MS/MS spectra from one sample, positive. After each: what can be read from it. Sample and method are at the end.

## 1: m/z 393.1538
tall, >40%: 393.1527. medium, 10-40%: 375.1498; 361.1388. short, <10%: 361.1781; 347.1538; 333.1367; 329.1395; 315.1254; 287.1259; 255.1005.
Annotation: Composition C20H25O8+; not identified further. A better scan would help confirm this. RT 295 s.

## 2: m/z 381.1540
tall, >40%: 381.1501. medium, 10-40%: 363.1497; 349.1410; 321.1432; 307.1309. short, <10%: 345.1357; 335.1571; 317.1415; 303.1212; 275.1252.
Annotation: Unknown. RT 296 s.

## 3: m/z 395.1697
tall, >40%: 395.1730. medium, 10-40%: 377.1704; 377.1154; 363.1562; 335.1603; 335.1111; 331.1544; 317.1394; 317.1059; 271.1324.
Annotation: Ion C20H27O8+, likely [M+H]+ of C20H26O8; structure open. RT 297 s.

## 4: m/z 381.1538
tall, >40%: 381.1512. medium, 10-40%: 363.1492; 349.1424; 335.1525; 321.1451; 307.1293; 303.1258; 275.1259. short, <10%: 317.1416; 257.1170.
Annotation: Composition C19H25O8+; not identified further. A better scan would help confirm this. RT 297 s.

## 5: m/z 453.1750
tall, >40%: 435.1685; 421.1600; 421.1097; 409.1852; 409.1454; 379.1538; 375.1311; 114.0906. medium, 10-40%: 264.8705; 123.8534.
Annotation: Mass differences fit CO2 to 409.1852. Small ions: 114.0906 C6H12NO+. RT 302 s.

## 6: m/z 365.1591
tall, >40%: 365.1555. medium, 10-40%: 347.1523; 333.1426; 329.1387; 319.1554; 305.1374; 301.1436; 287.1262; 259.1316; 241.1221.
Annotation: Mass differences fit C2H4O2 to 305.1374, CH2O2 + H2O to 301.1436. RT 302 s.

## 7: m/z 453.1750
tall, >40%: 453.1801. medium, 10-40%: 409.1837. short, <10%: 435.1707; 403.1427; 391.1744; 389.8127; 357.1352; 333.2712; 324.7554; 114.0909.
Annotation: Mass differences fit CO2 to 409.1837. Small ions: 114.0909 C6H12NO+. RT 306 s.

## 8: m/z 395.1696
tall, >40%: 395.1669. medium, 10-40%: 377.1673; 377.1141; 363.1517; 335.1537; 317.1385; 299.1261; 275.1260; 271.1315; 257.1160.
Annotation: Best ion formula, uncertain: C20H27O8+. RT 307 s.
Peak formulas, by exact mass: 257.1160 C16H17O3+; 271.1315 C17H19O3+; 275.1260 C16H19O4+; 299.1261 C18H19O4+; 395.1669 precursor

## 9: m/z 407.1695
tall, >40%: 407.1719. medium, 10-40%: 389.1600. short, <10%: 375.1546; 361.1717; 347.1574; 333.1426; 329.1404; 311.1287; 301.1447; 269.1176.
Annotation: Ranked ion formulas (unconfirmed): C20H25F2N4OS+ 0.87. If right, neutral C20H24F2N4OS, [M+H]+. If C20H25F2N4OS+: assigned ions: 389.1600 C20H23F2N4S+, 347.1574 C19H24FN2OS+, 333.1426 C18H22FN2OS+, 329.1404 C17H21N4OS+, 311.1287 C17H16FN4O+, 301.1447 C16H18FN4O+, 269.1176 C15H14FN4+. RT 308 s.

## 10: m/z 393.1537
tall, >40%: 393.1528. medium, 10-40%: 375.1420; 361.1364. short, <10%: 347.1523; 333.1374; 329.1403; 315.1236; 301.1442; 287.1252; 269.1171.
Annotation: Ion C20H25O8+, likely [M+H]+ of C20H24O8; structure open. RT 309 s.

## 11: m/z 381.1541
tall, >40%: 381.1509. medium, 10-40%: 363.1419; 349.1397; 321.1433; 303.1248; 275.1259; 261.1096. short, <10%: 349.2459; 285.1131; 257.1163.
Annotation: Ion C19H25O8+, likely [M+H]+ of C19H24O8; structure open. RT 312 s.

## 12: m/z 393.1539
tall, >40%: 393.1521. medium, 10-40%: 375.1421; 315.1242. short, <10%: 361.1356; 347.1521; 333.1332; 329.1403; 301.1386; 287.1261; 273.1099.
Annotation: Composition C20H25O8+; not identified further. A better scan would help confirm this. RT 314 s.

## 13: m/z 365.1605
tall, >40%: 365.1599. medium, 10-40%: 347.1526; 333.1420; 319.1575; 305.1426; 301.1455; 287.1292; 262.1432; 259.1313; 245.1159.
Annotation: Ion C19H25O7+, likely [M+H]+ of C19H24O7; structure open. RT 315 s.

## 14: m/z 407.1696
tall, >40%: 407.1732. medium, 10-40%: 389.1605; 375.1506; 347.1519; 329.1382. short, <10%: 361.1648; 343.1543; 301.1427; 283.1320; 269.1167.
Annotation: No annotation. RT 321 s.

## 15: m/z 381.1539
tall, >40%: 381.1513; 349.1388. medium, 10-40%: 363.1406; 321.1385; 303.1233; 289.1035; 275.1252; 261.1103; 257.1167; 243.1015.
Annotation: Ion C19H25O8+, likely [M+H]+ of C19H24O8; structure open. RT 323 s.

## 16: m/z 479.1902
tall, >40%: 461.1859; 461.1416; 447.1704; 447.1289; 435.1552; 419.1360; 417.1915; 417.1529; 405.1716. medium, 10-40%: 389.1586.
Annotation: Best ion formula, uncertain: C24H31O10+. A better scan would help confirm this. RT 323 s.

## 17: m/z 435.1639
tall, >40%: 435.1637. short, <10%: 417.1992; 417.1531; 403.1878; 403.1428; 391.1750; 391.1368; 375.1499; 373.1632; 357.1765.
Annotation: Best ion formula, uncertain: C22H27O9+. RT 324 s.

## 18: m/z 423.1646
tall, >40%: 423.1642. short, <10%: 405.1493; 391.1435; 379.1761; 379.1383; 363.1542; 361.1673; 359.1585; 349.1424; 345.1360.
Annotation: Composition C21H27O9+; not identified further. A better scan would help confirm this. RT 325 s.

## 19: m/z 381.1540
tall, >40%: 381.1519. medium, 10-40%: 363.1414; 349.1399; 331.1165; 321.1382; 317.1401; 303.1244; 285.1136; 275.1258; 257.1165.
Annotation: Ion C19H25O8+, likely [M+H]+ of C19H24O8; structure open. RT 327 s.

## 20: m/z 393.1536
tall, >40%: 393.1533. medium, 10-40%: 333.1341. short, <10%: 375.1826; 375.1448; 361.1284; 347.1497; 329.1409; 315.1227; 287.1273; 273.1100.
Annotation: Ion C20H25O8+, likely [M+H]+ of C20H24O8; structure open. RT 332 s.
Peak formulas, by exact mass: 273.1100 C16H17O4+; 287.1273 C17H19O4+; 315.1227 C18H19O5+; 393.1533 precursor

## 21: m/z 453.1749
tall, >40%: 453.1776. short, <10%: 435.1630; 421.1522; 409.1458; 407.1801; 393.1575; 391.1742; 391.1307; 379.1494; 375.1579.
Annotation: Mass differences fit H2O to 435.1630. RT 333 s.

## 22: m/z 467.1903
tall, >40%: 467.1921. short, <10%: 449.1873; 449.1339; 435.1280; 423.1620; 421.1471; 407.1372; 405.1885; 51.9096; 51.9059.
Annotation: Mass differences fit C2H6O to 421.1471. RT 334 s.

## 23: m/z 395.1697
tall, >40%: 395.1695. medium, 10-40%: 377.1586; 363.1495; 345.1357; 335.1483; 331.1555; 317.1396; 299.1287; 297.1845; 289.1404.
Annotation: Composition C20H27O8+; not identified further. A better scan would help confirm this. RT 334 s.

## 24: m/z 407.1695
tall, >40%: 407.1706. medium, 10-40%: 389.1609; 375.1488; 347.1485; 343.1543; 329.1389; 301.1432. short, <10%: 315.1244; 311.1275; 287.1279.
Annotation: Ion C21H27O8+, likely [M+H]+ of C21H26O8; structure open. RT 335 s.
Peak formulas, by exact mass: 301.1432 C18H21O4+; 311.1275 C19H19O4+; 347.1485 C19H23O6+; 407.1706 precursor

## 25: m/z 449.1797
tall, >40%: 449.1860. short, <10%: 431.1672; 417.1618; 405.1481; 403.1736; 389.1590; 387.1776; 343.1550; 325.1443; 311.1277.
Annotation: Mass differences fit H2O to 431.1672, CH2O2 to 403.1736, C2H4O2 to 389.1590. RT 335 s.

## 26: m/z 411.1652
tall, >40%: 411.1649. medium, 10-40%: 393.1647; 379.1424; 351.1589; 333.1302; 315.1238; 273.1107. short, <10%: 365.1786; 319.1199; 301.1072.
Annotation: Composition C20H27O9+; not identified further. A better scan would help confirm this. RT 337 s.

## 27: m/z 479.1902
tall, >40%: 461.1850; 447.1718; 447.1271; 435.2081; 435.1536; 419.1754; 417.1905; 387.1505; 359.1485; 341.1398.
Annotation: Composition C24H31O10+; not identified further. A better scan would help confirm this. RT 337 s.

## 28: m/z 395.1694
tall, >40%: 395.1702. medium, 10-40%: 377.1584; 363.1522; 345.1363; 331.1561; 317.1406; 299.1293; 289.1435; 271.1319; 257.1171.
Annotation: Composition C20H27O8+; not identified further. A better scan would help confirm this. RT 338 s.

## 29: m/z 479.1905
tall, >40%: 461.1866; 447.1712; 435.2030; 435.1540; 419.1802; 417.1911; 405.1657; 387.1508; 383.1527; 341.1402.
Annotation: Best ion formula, uncertain: C24H31O10+. A better scan would help confirm this. RT 338 s.

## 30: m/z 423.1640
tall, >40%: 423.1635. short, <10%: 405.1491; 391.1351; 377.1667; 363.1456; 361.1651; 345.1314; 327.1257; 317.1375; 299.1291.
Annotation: Best ion formula, uncertain: C21H27O9+. A better scan would help confirm this. RT 339 s.

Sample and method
Source given for the study: environmental samples
MS platform: Q Exactive
Sample metadata: material: deep seawater dissolved organic matter; setting: GOSHIP cruise, Pacific, deep water (>500 m)
Dataset: Refractory Dissolved Organic Matter Project - Lab
Repository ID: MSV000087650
